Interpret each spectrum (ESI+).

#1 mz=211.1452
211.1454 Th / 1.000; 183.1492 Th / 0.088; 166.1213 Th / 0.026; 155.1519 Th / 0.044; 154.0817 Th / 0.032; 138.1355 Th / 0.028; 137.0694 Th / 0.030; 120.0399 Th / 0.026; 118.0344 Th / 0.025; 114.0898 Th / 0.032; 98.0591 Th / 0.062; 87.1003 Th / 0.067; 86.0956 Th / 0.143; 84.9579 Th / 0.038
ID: Best ion formula, uncertain: C11H19N2O2+. Elutes at 245 s.

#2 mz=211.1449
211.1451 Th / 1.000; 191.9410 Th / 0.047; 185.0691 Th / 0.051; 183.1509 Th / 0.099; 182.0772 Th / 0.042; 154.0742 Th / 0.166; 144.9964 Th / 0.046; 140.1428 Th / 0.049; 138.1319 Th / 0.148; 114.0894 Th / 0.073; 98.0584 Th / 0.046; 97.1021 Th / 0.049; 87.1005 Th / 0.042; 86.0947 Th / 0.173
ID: [M+H]+ of C11H18N2O2; a weak lead is Cyclo(proline-leucine), CC(C)CC1NC(=O)C2CCCN2C1=O or something close to it. Elutes at 274 s.

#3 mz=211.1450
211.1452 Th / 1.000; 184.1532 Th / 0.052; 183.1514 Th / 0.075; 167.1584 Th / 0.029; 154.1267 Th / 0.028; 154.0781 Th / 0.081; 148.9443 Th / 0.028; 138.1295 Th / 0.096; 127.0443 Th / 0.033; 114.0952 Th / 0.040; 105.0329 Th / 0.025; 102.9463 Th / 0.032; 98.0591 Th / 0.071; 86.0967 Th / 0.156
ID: [M+H]+ of C11H18N2O2; a weak lead is Cyclo(proline-leucine), CC(C)CC1NC(=O)C2CCCN2C1=O or something close to it. Elutes at 268 s.

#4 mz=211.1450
211.1449 Th / 1.000 C11H19N2O2+ precursor; 200.0522 Th / 0.059; 183.1483 Th / 0.182 C10H19N2O+ loss of CO; 182.1334 Th / 0.043; 182.0698 Th / 0.042; 156.1614 Th / 0.050; 155.1529 Th / 0.058 C9H19N2+ loss of C2O2; 154.0717 Th / 0.142; 150.1305 Th / 0.039; 138.1258 Th / 0.076 C9H16N+ loss of C2H3NO2; 138.0568 Th / 0.046; 98.0537 Th / 0.086; 86.0973 Th / 0.217 C5H12N+ loss of C6H7NO2; 81.0410 Th / 0.037
ID: Best ion formula, uncertain: C11H19N2O2+. Class: Carboxylic acids and derivatives. Elutes at 250 s.
Candidates for C11H18N2O2 [M+H]+, with the chance of each: Cyclo(proline-leucine), CC(C)CC1NC(=O)C2CCCN2C1=O, p=10%; something else, p=90%

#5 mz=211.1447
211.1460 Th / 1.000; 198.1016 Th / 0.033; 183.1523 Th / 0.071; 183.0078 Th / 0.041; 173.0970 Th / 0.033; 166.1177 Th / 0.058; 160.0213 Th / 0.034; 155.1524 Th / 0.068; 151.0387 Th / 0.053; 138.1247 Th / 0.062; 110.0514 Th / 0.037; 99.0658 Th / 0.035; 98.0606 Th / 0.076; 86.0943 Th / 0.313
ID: The ion is C11H19N2O2+. Elutes at 245 s.

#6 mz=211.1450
211.1450 Th / 1.000 C11H19N2O2+ precursor; 205.0198 Th / 0.038; 202.9802 Th / 0.038; 194.1076 Th / 0.033; 188.0753 Th / 0.046; 183.1475 Th / 0.039 C10H19N2O+ loss of CO; 169.0808 Th / 0.039; 165.9076 Th / 0.033; 154.0724 Th / 0.062; 138.1284 Th / 0.058 C9H16N+ loss of C2H3NO2; 114.0906 Th / 0.106 C6H12NO+ loss of C5H7NO; 98.0572 Th / 0.040; 86.0973 Th / 0.123 C5H12N+ loss of C6H7NO2; 83.0821 Th / 0.032
ID: [M+H]+ of C11H18N2O2; a weak lead is Cyclo(proline-leucine), CC(C)CC1NC(=O)C2CCCN2C1=O or something close to it. Elutes at 264 s.
Candidates for C11H18N2O2 [M+H]+, with the chance of each: Cyclo(proline-leucine), CC(C)CC1NC(=O)C2CCCN2C1=O, p=58%; something else, p=42%

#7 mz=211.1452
211.1443 Th / 1.000 C11H19N2O2+ precursor; 199.0603 Th / 0.070; 183.1481 Th / 0.106 C10H19N2O+ loss of CO; 155.0783 Th / 0.080; 154.0750 Th / 0.046; 153.1036 Th / 0.046; 148.8980 Th / 0.039; 144.0008 Th / 0.047; 139.0989 Th / 0.030; 138.1247 Th / 0.052; 114.0895 Th / 0.077 C6H12NO+ loss of C5H7NO; 98.0613 Th / 0.128 C5H8NO+ loss of C6H11NO; 97.0646 Th / 0.033 C6H9O+ loss of C5H10N2O; 86.0949 Th / 0.119 C5H12N+ loss of C6H7NO2
ID: [M+H]+ of C11H18N2O2; a weak lead is Cyclo(proline-leucine), CC(C)CC1NC(=O)C2CCCN2C1=O or something close to it. Elutes at 284 s.
Candidates for C11H18N2O2 [M+H]+, with the chance of each: Cyclo(proline-leucine), CC(C)CC1NC(=O)C2CCCN2C1=O, p=39%; something else, p=61%

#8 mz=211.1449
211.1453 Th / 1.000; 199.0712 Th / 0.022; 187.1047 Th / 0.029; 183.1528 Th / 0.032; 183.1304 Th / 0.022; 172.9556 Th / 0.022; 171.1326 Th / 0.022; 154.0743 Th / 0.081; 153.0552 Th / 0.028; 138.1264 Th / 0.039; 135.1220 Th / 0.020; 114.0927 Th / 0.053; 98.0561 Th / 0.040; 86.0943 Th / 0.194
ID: Best ion formula, uncertain: C11H19N2O2+. Elutes at 234 s.

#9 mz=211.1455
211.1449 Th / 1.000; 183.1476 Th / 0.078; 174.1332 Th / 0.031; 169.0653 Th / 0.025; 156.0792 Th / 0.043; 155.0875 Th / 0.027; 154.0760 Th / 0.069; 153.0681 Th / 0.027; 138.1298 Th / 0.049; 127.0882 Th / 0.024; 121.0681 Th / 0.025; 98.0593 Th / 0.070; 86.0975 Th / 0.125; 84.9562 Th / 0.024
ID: [M+H]+ of C11H18N2O2; a weak lead is Cyclo(proline-leucine), CC(C)CC1NC(=O)C2CCCN2C1=O or something close to it. Elutes at 252 s.

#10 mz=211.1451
211.1453 Th / 1.000 C11H19N2O2+ precursor; 188.0009 Th / 0.032; 183.1489 Th / 0.157 C10H19N2O+ loss of CO; 155.1560 Th / 0.044; 154.0718 Th / 0.068; 139.1293 Th / 0.039; 138.1214 Th / 0.046; 134.0954 Th / 0.031 C9H12N+ loss of C2H7NO2; 114.0916 Th / 0.032 C6H12NO+ loss of C5H7NO; 98.0562 Th / 0.107; 91.0525 Th / 0.038 C7H7+ loss of C4H12N2O2; 86.0967 Th / 0.138 C5H12N+ loss of C6H7NO2; 84.9598 Th / 0.037; 80.0506 Th / 0.034 C5H6N+ loss of C6H13NO2
ID: [M+H]+ of C11H18N2O2; a weak lead is Cyclo(proline-leucine), CC(C)CC1NC(=O)C2CCCN2C1=O or something close to it. Elutes at 265 s.
Candidates for C11H18N2O2 [M+H]+, with the chance of each: Cyclo(proline-leucine), CC(C)CC1NC(=O)C2CCCN2C1=O, p=39%; CCCCC1NC(=O)C2CCCN2C1=O, p=6%; something else, p=55%

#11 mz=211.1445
211.1444 Th / 1.000 C11H19N2O2+ precursor; 194.1181 Th / 0.056 C11H16NO2+ loss of NH3; 183.1497 Th / 0.178 C10H19N2O+ loss of CO; 166.1219 Th / 0.033 C10H16NO+ loss of CH3NO; 155.1499 Th / 0.050; 155.0250 Th / 0.054; 154.0733 Th / 0.100; 141.0656 Th / 0.033 C6H9N2O2+ loss of C5H10; 139.1296 Th / 0.038; 114.0911 Th / 0.063 C6H12NO+ loss of C5H7NO; 114.0311 Th / 0.030; 98.0594 Th / 0.079 C5H8NO+ loss of C6H11NO; 87.0998 Th / 0.063; 86.0947 Th / 0.197 C5H12N+ loss of C6H7NO2
ID: [M+H]+ of C11H18N2O2; a weak lead is Cyclo(proline-leucine), CC(C)CC1NC(=O)C2CCCN2C1=O or something close to it. Class: Carboxylic acids and derivatives. Elutes at 283 s.
Candidates for C11H18N2O2 [M+H]+, with the chance of each: Cyclo(proline-leucine), CC(C)CC1NC(=O)C2CCCN2C1=O, p=58%; CCCCC1NC(=O)C2CCCN2C1=O, p=6%; something else, p=36%

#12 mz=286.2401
272.1625 Th / 0.089; 266.7893 Th / 0.096; 264.9671 Th / 0.071; 259.0574 Th / 0.059; 174.9969 Th / 0.068; 155.1589 Th / 0.093; 142.0968 Th / 0.061; 133.0912 Th / 0.080; 132.1010 Th / 1.000 C6H14NO2+ loss of C10H18O; 116.0694 Th / 0.096 C5H10NO2+ loss of C11H22O; 110.0739 Th / 0.055; 95.0849 Th / 0.200 C7H11+ loss of C9H21NO3; 86.0960 Th / 0.579 C5H12N+; 85.1013 Th / 0.148 C6H13+
ID: Likely formula C16H31NO3 ([M+H]+, ion C16H32NO3+). Elutes at 273 s.
Candidates for C16H31NO3 [M+H]+, with the chance of each: Leu-C10:0, CCCCCCCCCC(=O)NC(CC(C)C)C(=O)O, p=22%; 2-(decanoylamino)hexanoic acid, CCCCCCCCCC(=O)NC(CCCC)C(=O)O, p=5%; something else, p=73%

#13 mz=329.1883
329.1859 Th / 0.749 C19H25N2O3+ precursor; 307.1215 Th / 0.042; 246.1198 Th / 0.037; 244.1325 Th / 0.125 C15H18NO2+ loss of C4H7NO; 234.0303 Th / 0.042; 210.1157 Th / 0.039; 209.0995 Th / 0.101; 208.0982 Th / 0.946; 183.1181 Th / 0.070 C14H15+ loss of C5H10N2O3; 169.1345 Th / 0.048 C9H17N2O+ loss of C10H8O2; 152.1179 Th / 0.055; 148.0746 Th / 1.000 C9H10NO+ loss of C10H15NO2; 86.0966 Th / 0.048 C5H12N+; 84.0409 Th / 0.061
ID: Best ion formula, uncertain: C19H25N2O3+. Elutes at 214 s.

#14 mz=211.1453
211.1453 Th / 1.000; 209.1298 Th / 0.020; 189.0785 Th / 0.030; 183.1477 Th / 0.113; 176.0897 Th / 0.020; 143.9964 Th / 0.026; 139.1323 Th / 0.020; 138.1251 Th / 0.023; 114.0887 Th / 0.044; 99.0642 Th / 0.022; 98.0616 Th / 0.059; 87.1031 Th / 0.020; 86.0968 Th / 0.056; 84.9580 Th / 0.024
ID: [M+H]+ of C11H18N2O2; a weak lead is Cyclo(proline-leucine), CC(C)CC1NC(=O)C2CCCN2C1=O or something close to it. Elutes at 236 s.

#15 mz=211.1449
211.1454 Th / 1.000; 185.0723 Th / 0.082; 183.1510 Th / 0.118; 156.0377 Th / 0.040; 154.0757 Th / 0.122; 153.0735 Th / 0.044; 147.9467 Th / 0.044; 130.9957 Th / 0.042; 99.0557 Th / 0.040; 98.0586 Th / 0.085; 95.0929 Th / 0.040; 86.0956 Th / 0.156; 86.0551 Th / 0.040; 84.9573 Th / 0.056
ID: Likely formula C11H18N2O2 ([M+H]+, ion C11H19N2O2+). Elutes at 263 s.

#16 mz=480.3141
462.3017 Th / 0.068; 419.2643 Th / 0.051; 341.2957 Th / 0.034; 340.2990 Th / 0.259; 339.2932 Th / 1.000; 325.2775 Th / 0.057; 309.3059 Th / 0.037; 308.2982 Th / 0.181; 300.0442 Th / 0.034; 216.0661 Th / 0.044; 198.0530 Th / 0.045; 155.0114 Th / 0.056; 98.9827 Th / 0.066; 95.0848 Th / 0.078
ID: The ion is C23H47NO7P+. A better scan would help confirm this. Some main peaks are unassigned, so the spectrum may be mixed. Elutes at 295 s.

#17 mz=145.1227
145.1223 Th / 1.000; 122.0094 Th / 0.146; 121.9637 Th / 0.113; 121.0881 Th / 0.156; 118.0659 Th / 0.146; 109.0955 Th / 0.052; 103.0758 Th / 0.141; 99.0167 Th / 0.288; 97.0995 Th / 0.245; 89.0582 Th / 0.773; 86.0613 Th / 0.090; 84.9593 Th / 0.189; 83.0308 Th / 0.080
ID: Likely formula C8H16O2 ([M+H]+, ion C8H17O2+). Elutes at 211 s.

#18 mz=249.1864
249.1868 Th / 1.000 C16H25O2+ precursor; 245.1073 Th / 0.015; 235.9627 Th / 0.012; 227.1205 Th / 0.018; 216.0989 Th / 0.014; 194.1298 Th / 0.028; 193.1216 Th / 0.252 C12H17O2+ loss of C4H8; 192.8108 Th / 0.013; 176.1128 Th / 0.012; 175.1009 Th / 0.020; 169.9836 Th / 0.018; 138.0627 Th / 0.021; 137.0588 Th / 0.061 C8H9O2+ loss of C8H16; 83.0542 Th / 0.013
ID: Tentatively 3',5'-Bis(tert-butyl)-4'-hydroxyacetophenone, CC(=O)c1cc(C(C)(C)C)c(O)c(C(C)(C)C)c1 (C16H24O2, [M+H]+). A better scan would help confirm this. Elutes at 288 s.
Candidates for C16H24O2 [M+H]+, with the chance of each: 3',5'-Bis(tert-butyl)-4'-hydroxyacetophenone, CC(=O)c1cc(C(C)(C)C)c(O)c(C(C)(C)C)c1, p=62%; something else, p=38%

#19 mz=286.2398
268.2411 Th / 0.049; 249.9403 Th / 0.051; 231.8537 Th / 0.060; 223.1522 Th / 0.060; 155.1472 Th / 0.146; 136.0501 Th / 0.043; 132.1007 Th / 1.000 C6H14NO2+ loss of C10H18O; 118.0885 Th / 0.049; 103.0714 Th / 0.077; 102.9556 Th / 0.041; 95.0865 Th / 0.054 C7H11+ loss of C9H21NO3; 87.0890 Th / 0.049; 86.0947 Th / 0.484 C5H12N+; 85.1019 Th / 0.081 C6H13+
ID: [M+H]+ of C16H31NO3; a weak lead is Leu-C10:0, CCCCCCCCCC(=O)NC(CC(C)C)C(=O)O or something close to it. A better scan would help confirm this. Elutes at 272 s.
Candidates for C16H31NO3 [M+H]+, with the chance of each: Leu-C10:0, CCCCCCCCCC(=O)NC(CC(C)C)C(=O)O, p=39%; 2-(decanoylamino)hexanoic acid, CCCCCCCCCC(=O)NC(CCCC)C(=O)O, p=11%; something else, p=50%

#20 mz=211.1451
211.1451 Th / 1.000 C11H19N2O2+ precursor; 205.0240 Th / 0.040; 195.1091 Th / 0.035; 189.0845 Th / 0.033; 183.1497 Th / 0.182 C10H19N2O+ loss of CO; 167.1564 Th / 0.058; 155.0631 Th / 0.029; 154.0736 Th / 0.065; 153.0652 Th / 0.031 C7H9N2O2+ loss of C4H10; 127.9716 Th / 0.040; 110.0832 Th / 0.033; 98.0609 Th / 0.077 C5H8NO+ loss of C6H11NO; 87.0960 Th / 0.049; 86.0969 Th / 0.093 C5H12N+ loss of C6H7NO2
ID: Likely formula C11H18N2O2 ([M+H]+, ion C11H19N2O2+). Elutes at 269 s.
Candidates for C11H18N2O2 [M+H]+, with the chance of each: Cyclo(proline-leucine), CC(C)CC1NC(=O)C2CCCN2C1=O, p=16%; CCCCC1NC(=O)C2CCCN2C1=O, p=3%; something else, p=81%

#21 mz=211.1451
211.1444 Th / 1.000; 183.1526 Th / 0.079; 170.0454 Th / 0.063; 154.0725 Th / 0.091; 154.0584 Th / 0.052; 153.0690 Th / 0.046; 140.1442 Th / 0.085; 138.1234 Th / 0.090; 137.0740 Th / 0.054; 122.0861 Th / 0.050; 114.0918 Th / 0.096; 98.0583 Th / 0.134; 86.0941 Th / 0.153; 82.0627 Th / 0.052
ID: The ion is C11H19N2O2+. Elutes at 253 s.

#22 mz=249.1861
249.1869 Th / 1.000 C16H25O2+ precursor; 215.0604 Th / 0.010; 211.1436 Th / 0.016; 194.1272 Th / 0.019; 193.1217 Th / 0.282 C12H17O2+ loss of C4H8; 191.1468 Th / 0.009; 191.0698 Th / 0.011; 180.0968 Th / 0.011; 139.0629 Th / 0.009; 137.0572 Th / 0.032; 133.0676 Th / 0.012; 132.9623 Th / 0.009; 86.0952 Th / 0.010; 84.9591 Th / 0.009
ID: Tentatively 3',5'-Bis(tert-butyl)-4'-hydroxyacetophenone, CC(=O)c1cc(C(C)(C)C)c(O)c(C(C)(C)C)c1 (C16H24O2, [M+H]+). A better scan would help confirm this. Elutes at 287 s.
Candidates for C16H24O2 [M+H]+, with the chance of each: 3',5'-Bis(tert-butyl)-4'-hydroxyacetophenone, CC(=O)c1cc(C(C)(C)C)c(O)c(C(C)(C)C)c1, p=62%; something else, p=38%

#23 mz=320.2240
317.1077 Th / 0.112; 315.9500 Th / 0.147; 315.1076 Th / 0.116; 299.1074 Th / 0.120; 299.0278 Th / 0.127; 285.1084 Th / 0.120; 244.0112 Th / 0.096; 167.0973 Th / 0.100; 166.0870 Th / 0.466 C9H12NO2+ loss of C10H18O; 155.1409 Th / 0.207; 147.1179 Th / 0.088 C11H15+ loss of C8H15NO3; 136.9314 Th / 0.171; 120.0798 Th / 1.000 C8H10N+; 81.0703 Th / 0.092 C6H9+
ID: [M+H]+ of C19H29NO3; a weak lead is Phe-C10:0, CCCCCCCCCC(=O)NC(Cc1ccccc1)C(=O)O or something close to it. Class: Carboxylic acids and derivatives. Elutes at 277 s.
Candidates for C19H29NO3 [M+H]+, with the chance of each: Phe-C10:0, CCCCCCCCCC(=O)NC(Cc1ccccc1)C(=O)O, p=22%; 2-(3,7-dimethyloctanoylamino)-3-phenylpropanoic acid, CC(C)CCCC(C)CC(=O)NC(Cc1ccccc1)C(=O)O, p=6%; something else, p=72%

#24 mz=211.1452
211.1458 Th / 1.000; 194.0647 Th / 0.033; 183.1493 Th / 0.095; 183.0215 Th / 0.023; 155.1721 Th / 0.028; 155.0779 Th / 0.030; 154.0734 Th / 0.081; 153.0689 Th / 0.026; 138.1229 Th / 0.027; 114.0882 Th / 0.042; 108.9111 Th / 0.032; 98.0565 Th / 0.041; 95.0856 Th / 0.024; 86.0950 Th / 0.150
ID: [M+H]+ of C11H18N2O2; a weak lead is Cyclo(proline-leucine), CC(C)CC1NC(=O)C2CCCN2C1=O or something close to it. Elutes at 246 s.

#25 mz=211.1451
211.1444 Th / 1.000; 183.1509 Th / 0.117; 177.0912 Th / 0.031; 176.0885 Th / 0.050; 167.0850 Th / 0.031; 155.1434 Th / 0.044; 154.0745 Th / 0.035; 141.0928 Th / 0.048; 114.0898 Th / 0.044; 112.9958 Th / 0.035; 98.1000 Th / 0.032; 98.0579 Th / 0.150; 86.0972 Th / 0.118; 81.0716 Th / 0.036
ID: Best ion formula, uncertain: C11H19N2O2+. Elutes at 238 s.

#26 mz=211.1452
211.1445 Th / 1.000 C11H19N2O2+ precursor; 190.9583 Th / 0.043; 183.1468 Th / 0.100 C10H19N2O+ loss of CO; 178.0694 Th / 0.038; 155.1522 Th / 0.039; 154.0736 Th / 0.163; 138.1268 Th / 0.081 C9H16N+ loss of C2H3NO2; 128.0638 Th / 0.053; 123.0399 Th / 0.037; 114.0905 Th / 0.066 C6H12NO+ loss of C5H7NO; 97.9909 Th / 0.054; 86.0966 Th / 0.182 C5H12N+ loss of C6H7NO2; 84.9594 Th / 0.042; 80.0326 Th / 0.039
ID: [M+H]+ of C11H18N2O2; a weak lead is Cyclo(proline-leucine), CC(C)CC1NC(=O)C2CCCN2C1=O or something close to it. Class: Carboxylic acids and derivatives. Elutes at 255 s.
Candidates for C11H18N2O2 [M+H]+, with the chance of each: Cyclo(proline-leucine), CC(C)CC1NC(=O)C2CCCN2C1=O, p=58%; CCCCC1NC(=O)C2CCCN2C1=O, p=3%; something else, p=39%

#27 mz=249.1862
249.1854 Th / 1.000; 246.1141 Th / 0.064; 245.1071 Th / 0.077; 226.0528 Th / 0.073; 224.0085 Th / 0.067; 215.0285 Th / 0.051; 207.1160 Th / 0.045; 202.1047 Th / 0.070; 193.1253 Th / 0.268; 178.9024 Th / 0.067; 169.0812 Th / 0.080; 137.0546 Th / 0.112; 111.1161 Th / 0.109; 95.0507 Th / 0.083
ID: The ion is C16H25O2+. A better scan would help confirm this. Elutes at 290 s.

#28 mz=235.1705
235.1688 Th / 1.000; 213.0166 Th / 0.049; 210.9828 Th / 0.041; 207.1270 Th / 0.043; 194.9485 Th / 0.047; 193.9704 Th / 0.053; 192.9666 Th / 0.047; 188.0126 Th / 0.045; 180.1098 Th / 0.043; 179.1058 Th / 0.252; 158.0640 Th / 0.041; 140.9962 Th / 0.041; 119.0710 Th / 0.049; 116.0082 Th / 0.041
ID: The ion is C15H23O2+. A better scan would help confirm this. Elutes at 286 s.

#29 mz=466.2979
466.2952 Th / 0.039 C22H45NO7P+ precursor; 405.2442 Th / 0.039; 326.2795 Th / 0.197; 325.2759 Th / 1.000 C20H37O3+ loss of C2H8NO4P; 294.2811 Th / 0.111 C19H36NO+ loss of C3H9O6P; 216.0662 Th / 0.035; 155.0098 Th / 0.037
ID: Tentatively the lipid LPE 17:1 (C22H44NO7P, [M+H]+). Elutes at 278 s.

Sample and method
Organism: Escherichia coli
Instrument: maXis 4G
Preparation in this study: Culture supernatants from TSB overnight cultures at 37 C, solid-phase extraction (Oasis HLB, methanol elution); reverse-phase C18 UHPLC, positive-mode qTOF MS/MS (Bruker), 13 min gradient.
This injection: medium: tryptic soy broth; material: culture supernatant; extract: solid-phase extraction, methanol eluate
Data set: AMG Bloom Attack
